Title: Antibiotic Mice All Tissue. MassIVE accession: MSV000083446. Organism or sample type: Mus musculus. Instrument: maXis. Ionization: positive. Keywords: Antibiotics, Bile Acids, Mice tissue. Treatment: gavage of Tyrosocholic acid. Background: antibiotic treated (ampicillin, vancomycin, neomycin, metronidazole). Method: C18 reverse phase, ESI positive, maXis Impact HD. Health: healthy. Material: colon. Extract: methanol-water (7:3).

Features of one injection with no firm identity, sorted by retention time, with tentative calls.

Spectrum(spectrum_id="F1", parent_mz=828.5493, retention_time_s=530, ions=[(86.097, 6, "C5H12N+"), (146.980, 58), (148.987, 4), (177.133, 5), (184.073, 100, "C5H15NO4P+"), (185.073, 6), (267.986, 6), (283.025, 6), (305.983, 9), (306.281, 5, "C20H36NO+"), (306.986, 4), (623.511, 5), (625.495, 7), (625.542, 6), (627.482, 6), (645.476, 33), (646.486, 8), (647.509, 12), (648.494, 8), (649.448, 4), (649.519, 33), (650.530, 5), (769.482, 9, "C45H70O8P+"), (770.478, 20, "C44H69NO8P+"), (771.493, 8, "C45H72O8P+"), (773.514, 26, "C45H74O8P+"), (826.568, 6), (828.555, 17, "C48H79NO8P+ (precursor)")])
Assignment: Likely formula C48H80NO9P ([M+H-H2O]+, ion C48H79NO8P+).

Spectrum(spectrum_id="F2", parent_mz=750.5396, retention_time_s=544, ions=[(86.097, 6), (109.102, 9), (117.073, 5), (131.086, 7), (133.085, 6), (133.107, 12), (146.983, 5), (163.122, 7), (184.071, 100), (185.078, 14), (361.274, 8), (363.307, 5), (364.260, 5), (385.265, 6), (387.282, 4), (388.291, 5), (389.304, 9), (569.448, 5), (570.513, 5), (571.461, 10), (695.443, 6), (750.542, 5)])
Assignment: Tentative composition C43H77NO7P+.

Spectrum(spectrum_id="F3", parent_mz=840.5629, retention_time_s=547, ions=[(86.099, 8), (87.060, 6), (98.106, 6), (109.101, 6, "C8H13+"), (111.111, 5), (146.981, 5, "C2H5NaO4P+"), (184.034, 5), (184.074, 100), (185.079, 14), (196.013, 6, "C6H8NNaO3P+"), (225.222, 5, "C15H29O+"), (341.308, 5), (361.266, 5), (421.234, 5), (481.228, 5), (577.514, 7), (651.563, 7), (652.557, 9), (653.547, 11), (654.552, 6), (655.562, 14)])
Assignment: Tentative composition C44H84NNaO10P+. This ion alone may not settle the call.
